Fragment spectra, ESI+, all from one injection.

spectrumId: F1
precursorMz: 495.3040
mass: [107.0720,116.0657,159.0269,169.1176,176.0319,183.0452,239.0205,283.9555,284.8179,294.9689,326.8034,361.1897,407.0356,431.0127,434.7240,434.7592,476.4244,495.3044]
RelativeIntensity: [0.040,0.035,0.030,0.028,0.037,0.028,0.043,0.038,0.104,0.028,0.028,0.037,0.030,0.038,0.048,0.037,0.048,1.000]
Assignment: Composition C29H45NaO3P+; not identified further. Another ion of the same compound would help confirm this. Eluted at 7.6 min.

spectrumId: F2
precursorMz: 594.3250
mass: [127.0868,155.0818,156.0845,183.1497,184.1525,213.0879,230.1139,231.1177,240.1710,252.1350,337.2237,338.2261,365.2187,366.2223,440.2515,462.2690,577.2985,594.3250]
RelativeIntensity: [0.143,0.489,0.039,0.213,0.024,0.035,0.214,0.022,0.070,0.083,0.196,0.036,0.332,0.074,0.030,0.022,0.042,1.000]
label: ["C6H11N2O+","C7H11N2O2+",null,"C10H19N2O+",null,null,null,null,"C12H22N3O2+","C12H18N3O3+",null,null,null,null,null,null,"C27H41N6O8+ (NH3 lost)","C27H44N7O8+ precursor"]
Assignment: [M+H]+ of C27H43N7O8; a weak lead is CCC(C)C(NC(=O)C1CCCN1C(=O)CNC(=O)C1CCCN1)C(=O)N1CCCC1C(=O)NC(CC(N)=O)C(=O)O or something close to it. Eluted at 2.3 min.
Candidates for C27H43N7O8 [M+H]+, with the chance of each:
- CCC(C)C(NC(=O)C1CCCN1C(=O)CNC(=O)C1CCCN1)C(=O)N1CCCC1C(=O)NC(CC(N)=O)C(=O)O, p=0.69
- CC(C)CC(NC(=O)C1CCCN1C(=O)CNC(=O)C1CCCN1)C(=O)N1CCCC1C(=O)NC(CC(N)=O)C(=O)O (in silico), p=0.04
- something else, p=0.27

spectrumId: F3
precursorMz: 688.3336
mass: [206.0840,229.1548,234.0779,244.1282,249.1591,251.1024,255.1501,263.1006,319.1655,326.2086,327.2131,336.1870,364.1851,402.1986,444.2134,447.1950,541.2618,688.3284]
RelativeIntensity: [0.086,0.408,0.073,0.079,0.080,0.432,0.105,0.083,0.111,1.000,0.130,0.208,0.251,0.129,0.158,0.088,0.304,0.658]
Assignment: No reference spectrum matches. No formula scored well. Eluted at 3.2 min.

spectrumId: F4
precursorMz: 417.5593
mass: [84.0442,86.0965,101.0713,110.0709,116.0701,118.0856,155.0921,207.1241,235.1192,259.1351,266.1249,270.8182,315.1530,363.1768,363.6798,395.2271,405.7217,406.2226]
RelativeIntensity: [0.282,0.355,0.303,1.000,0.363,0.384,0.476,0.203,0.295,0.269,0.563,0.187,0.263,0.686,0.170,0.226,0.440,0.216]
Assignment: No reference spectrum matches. No formula scored well. Fragments with one fitting formula: 118.0856 C5H12NO2+, 116.0701 C5H10NO2+, 101.0713 C4H9N2O+, 86.0965 C5H12N+, 84.0442 C4H6NO+. Eluted at 2.3 min.

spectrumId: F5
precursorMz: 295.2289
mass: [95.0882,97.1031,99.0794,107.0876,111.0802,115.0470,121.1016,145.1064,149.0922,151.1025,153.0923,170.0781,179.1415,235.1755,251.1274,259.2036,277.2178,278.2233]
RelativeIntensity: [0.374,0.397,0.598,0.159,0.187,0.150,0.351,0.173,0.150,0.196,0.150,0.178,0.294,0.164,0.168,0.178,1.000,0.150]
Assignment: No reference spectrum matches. No formula scored well. Neutral losses: H2O to 277.2178. Fragments with one fitting formula: 153.0923 C9H13O2+, 121.1016 C9H13+. Eluted at 3.2 min.

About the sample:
Species named by the depositors: Homo sapiens
MS platform: maXis
Study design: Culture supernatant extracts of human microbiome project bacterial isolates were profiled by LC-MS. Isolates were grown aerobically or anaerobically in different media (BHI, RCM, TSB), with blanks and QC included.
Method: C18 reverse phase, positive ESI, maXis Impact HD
Medium: tryptic soy broth
Setting: anaerobic
Strain: Actinomyces viscosus C505
Material: culture supernatant
Extract: SPE, 100% methanol elution
Project: HMP cultures full set
